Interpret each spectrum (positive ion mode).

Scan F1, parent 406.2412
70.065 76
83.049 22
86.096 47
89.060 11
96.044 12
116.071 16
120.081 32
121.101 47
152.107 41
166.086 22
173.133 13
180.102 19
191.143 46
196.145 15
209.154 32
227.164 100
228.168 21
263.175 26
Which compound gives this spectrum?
Candidate ion formulas, none certain: C23H36NO3S+, score 0.70. Top candidate: [M+H]+ of C23H35NO3S. Assuming C23H36NO3S+: assigned ions: 227.164 C13H23O3+, 209.154 C13H21O2+, 191.143 C13H19O+, 180.102 C10H14NO2+, 173.133 C13H17+, 166.086 C9H12NO2+, 152.107 C9H14NO+, 121.101 C9H13+, 120.081 C8H10N+, 116.071 C5H10NO2+, 96.044 C5H6NO+, 86.096 C5H12N+, 83.049 C5H7O+, 70.065 C4H8N+. RT 2.7 min.

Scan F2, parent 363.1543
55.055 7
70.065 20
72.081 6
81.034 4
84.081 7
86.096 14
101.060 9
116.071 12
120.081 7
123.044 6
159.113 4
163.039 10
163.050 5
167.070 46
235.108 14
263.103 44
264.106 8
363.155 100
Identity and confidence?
Small ions: 159.113 C7H15N2O2+, 123.044 C7H7O2+, 120.081 C8H10N+, 116.071 C5H10NO2+, 101.060 C5H9O2+, 86.096 C5H12N+, 84.081 C5H10N+, 81.034 C5H5O+, 72.081 C4H10N+, 70.065 C4H8N+, 55.055 C4H7+. Possible markers: 86.096 (leucine or isoleucine immonium), 84.081 (lysine or pipecolate immonium), 70.065 (proline immonium). Candidate ion formulas, none certain: C18H23N2O6+, score 0.46. RT 2.1 min.

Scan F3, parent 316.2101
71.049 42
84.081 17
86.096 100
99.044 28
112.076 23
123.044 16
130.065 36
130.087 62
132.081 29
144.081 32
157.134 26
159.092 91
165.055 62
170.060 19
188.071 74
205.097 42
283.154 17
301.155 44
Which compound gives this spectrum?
Small ions: 157.134 C8H17N2O+, 144.081 C10H10N+, 132.081 C9H10N+, 130.065 C9H8N+, 112.076 C6H10NO+, 99.044 C5H7O2+, 86.096 C5H12N+, 84.081 C5H10N+, 71.049 C4H7O+. Possible markers: 130.065 (indole methylene), 86.096 (leucine or isoleucine immonium), 84.081 (lysine or pipecolate immonium). RT 2.7 min.

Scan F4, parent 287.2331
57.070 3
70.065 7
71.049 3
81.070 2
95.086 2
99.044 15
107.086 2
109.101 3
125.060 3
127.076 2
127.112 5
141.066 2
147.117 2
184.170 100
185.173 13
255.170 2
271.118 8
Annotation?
Likely carboxymethyl-dimethyl-[3-(octanoylamino)propyl]azanium, CCCCCCCC(=O)NCCC[N+](C)(C)CC(=O)[O-] (C15H30N2O3, [M+H]+). Likely class: Carboxylic acids and derivatives. RT 3.1 min.
Fragment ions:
- 70.065 = C4H8N+
- 99.044 = C5H7O2+
- 127.112 = C8H15O+ (piece *C(=O)CCCCCCC)
- 184.170 = C11H22NO+ (piece *CCCNC(=O)CCCCCCC)
Candidates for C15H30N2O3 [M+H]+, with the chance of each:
- carboxymethyl-dimethyl-[3-(octanoylamino)propyl]azanium, CCCCCCCC(=O)NCCC[N+](C)(C)CC(=O)[O-], p=73%
- something else, p=27%

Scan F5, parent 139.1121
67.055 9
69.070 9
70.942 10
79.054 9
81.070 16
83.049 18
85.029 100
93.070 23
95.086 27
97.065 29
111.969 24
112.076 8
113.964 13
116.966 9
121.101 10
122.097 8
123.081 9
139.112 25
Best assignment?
Tentative composition C9H15O+. RT 2.9 min.

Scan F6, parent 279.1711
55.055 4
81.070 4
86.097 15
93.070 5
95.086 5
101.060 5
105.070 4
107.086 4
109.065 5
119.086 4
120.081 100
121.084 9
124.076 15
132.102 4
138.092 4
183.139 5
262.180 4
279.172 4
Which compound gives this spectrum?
Ion C15H23N2O3+, likely [M+H]+ of C15H22N2O3; structure open. Likely class: Carboxylic acids and derivatives. RT 3.1 min.
Fragment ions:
- 55.055 = C4H7+
- 86.097 = C5H12N+
- 93.070 = C7H9+
- 95.086 = C7H11+
- 101.060 = C5H9O2+
- 107.086 = C8H11+
- 109.065 = C7H9O+
- 119.086 = C9H11+
- 120.081 = C8H10N+
- 124.076 = C7H10NO+
- 132.102 = C6H14NO2+
- 183.139 = C11H19O2+ (loss of C4H4N2O)
- 279.172 = C15H23N2O3+ precursor

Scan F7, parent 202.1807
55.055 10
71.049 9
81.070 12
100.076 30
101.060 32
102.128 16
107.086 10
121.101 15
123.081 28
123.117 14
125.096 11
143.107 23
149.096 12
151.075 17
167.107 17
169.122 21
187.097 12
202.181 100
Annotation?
Tentative composition C11H24NO2+. RT 2.6 min.
Fragment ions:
- 55.055 = C4H7+
- 71.049 = C4H7O+
- 81.070 = C6H9+
- 100.076 = C5H10NO+
- 101.060 = C5H9O2+
- 102.128 = C6H16N+
- 107.086 = C8H11+ (loss of C3H13NO2)
- 121.101 = C9H13+ (loss of C2H11NO2)
- 123.117 = C9H15+ (loss of C2H9NO2)
- 125.096 = C8H13O+ (loss of C3H11NO)
- 143.107 = C8H15O2+ (loss of C3H9N)
- 202.181 = C11H24NO2+ precursor
Candidates, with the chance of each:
- gamma-Undecalactone, CCCCCCCC1CCC(=O)O1 as [M+NH4]+, p=7%
- 5-(hexylamino)pentanoic acid, CCCCCCNCCCCC(=O)O as [M+H]+, p=4%
- something else, p=89%

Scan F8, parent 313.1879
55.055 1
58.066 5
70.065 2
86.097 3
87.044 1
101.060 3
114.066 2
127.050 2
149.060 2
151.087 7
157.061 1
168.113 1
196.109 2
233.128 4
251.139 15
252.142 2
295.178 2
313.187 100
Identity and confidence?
Precursor loses H2O to 295.178. Candidate ion formulas, none certain: C14H25N4O4+, score 0.56. Top candidate: [M+H]+ of C14H24N4O4. Assuming C14H25N4O4+: peaks explained: 295.178 C14H23N4O3+, 251.139 C13H19N2O3+, 233.128 C13H17N2O2+, 196.109 C9H14N3O2+, 168.113 C8H14N3O+, 157.061 C6H9N2O3+, 151.087 C8H11N2O+, 149.060 C9H9O2+, 127.050 C5H7N2O2+, 114.066 C4H8N3O+, 101.060 C5H9O2+, 87.044 C4H7O2+, 86.097 C5H12N+, 70.065 C4H8N+, 58.066 C3H8N+, 55.055 C4H7+. RT 2.2 min.

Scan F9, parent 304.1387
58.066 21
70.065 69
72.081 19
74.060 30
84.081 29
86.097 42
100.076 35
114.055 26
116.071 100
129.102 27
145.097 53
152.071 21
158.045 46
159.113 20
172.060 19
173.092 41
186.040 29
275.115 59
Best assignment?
Tentative composition C13H22NO7+. This ion alone may not settle the call. RT 1.1 min.
Fragment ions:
- 58.066 = C3H8N+
- 70.065 = C4H8N+
- 72.081 = C4H10N+
- 74.060 = C3H8NO+
- 84.081 = C5H10N+
- 86.097 = C5H12N+
- 100.076 = C5H10NO+
- 114.055 = C5H8NO2+
- 116.071 = C5H10NO2+
- 152.071 = C8H10NO2+
- 158.045 = C6H8NO4+
- 172.060 = C7H10NO4+
- 186.040 = C7H8NO5+

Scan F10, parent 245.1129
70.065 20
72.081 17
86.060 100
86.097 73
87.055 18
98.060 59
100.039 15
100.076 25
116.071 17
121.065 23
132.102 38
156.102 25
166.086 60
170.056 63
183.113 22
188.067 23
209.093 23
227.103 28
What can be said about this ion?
Ion C10H17N2O5+, likely [M+H]+ of C10H16N2O5; structure open. Likely class: Carboxylic acids and derivatives. RT 0.8 min.
Fragment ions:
- 70.065 = C4H8N+
- 72.081 = C4H10N+
- 86.060 = C4H8NO+
- 86.097 = C5H12N+
- 87.055 = C3H7N2O+
- 98.060 = C5H8NO+
- 100.039 = C4H6NO2+
- 100.076 = C5H10NO+
- 116.071 = C5H10NO2+
- 121.065 = C8H9O+
- 132.102 = C6H14NO2+
- 156.102 = C8H14NO2+ (loss of C2H3NO3)
- 166.086 = C9H12NO2+ (loss of CH5NO3)
- 183.113 = C9H15N2O2+ (loss of CH2O3)
- 209.093 = C10H13N2O3+ (loss of 2 H2O)
- 227.103 = C10H15N2O4+ (loss of H2O)

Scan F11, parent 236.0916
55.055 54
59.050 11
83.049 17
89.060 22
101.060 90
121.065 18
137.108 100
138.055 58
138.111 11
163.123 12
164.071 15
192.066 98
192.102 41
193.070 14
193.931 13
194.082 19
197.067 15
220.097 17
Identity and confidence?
Tentative composition C12H14NO4+. This ion alone may not settle the call. RT 0.8 min.
Fragment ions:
- 55.055 = C4H7+
- 59.050 = C3H7O+
- 83.049 = C5H7O+
- 89.060 = C4H9O2+
- 101.060 = C5H9O2+
- 121.065 = C8H9O+
- 138.055 = C7H8NO2+ (loss of C5H6O2)
- 164.071 = C9H10NO2+ (loss of C3H4O2)
- 192.066 = C10H10NO3+ (loss of C2H4O)
- 192.102 = C11H14NO2+ (loss of CO2)
- 194.082 = C10H12NO3+ (loss of C2H2O)

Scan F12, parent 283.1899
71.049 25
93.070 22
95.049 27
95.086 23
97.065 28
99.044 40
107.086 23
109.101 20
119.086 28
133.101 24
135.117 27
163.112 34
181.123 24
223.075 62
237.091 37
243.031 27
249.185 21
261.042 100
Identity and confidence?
Small ions: 163.112 C11H15O+, 135.117 C10H15+, 133.101 C10H13+, 119.086 C9H11+, 109.101 C8H13+, 107.086 C8H11+, 99.044 C5H7O2+, 97.065 C6H9O+, 95.086 C7H11+, 95.049 C6H7O+, 93.070 C7H9+, 71.049 C4H7O+. RT 3.1 min.

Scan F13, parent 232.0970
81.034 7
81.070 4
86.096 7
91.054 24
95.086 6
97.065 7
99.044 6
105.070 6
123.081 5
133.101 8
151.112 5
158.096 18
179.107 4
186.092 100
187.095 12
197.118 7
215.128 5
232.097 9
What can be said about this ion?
Tentative composition C13H14NO3+. This spectrum alone may not be enough to confirm it. RT 3.1 min.
Fragment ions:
- 81.034 = C5H5O+
- 81.070 = C6H9+
- 91.054 = C7H7+
- 95.086 = C7H11+
- 97.065 = C6H9O+
- 99.044 = C5H7O2+
- 105.070 = C8H9+
- 123.081 = C8H11O+
- 133.101 = C10H13+ (loss of C3HNO3)
- 158.096 = C11H12N+ (loss of C2H2O3)
- 186.092 = C12H12NO+ (loss of CH2O2)
- 232.097 = C13H14NO3+ precursor

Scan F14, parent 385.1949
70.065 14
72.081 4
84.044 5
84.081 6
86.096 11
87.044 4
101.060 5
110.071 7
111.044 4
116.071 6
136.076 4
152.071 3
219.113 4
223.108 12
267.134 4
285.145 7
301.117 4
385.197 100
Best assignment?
Ion C16H30N2NaO7+, likely [M+Na]+ of C16H30N2O7; structure open. This ion alone may not settle the call. RT 1.0 min.
Fragment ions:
- 70.065 = C4H8N+
- 72.081 = C4H10N+
- 84.044 = C4H6NO+
- 84.081 = C5H10N+
- 86.096 = C5H12N+
- 87.044 = C4H7O2+
- 101.060 = C5H9O2+
- 111.044 = C6H7O2+
- 116.071 = C5H10NO2+
- 136.076 = C8H10NO+
- 152.071 = C8H10NO2+
- 267.134 = C13H19N2O4+
- 285.145 = C13H21N2O5+
- 385.197 = C16H30N2NaO7+ precursor

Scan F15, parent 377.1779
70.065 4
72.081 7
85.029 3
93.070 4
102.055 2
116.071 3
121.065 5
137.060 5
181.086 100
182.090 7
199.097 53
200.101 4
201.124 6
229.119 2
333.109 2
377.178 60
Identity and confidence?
Small ions: 72.081 C4H10N+. RT 1.4 min.

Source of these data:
Organism: Homo sapiens
MS platform: Q Exactive
Study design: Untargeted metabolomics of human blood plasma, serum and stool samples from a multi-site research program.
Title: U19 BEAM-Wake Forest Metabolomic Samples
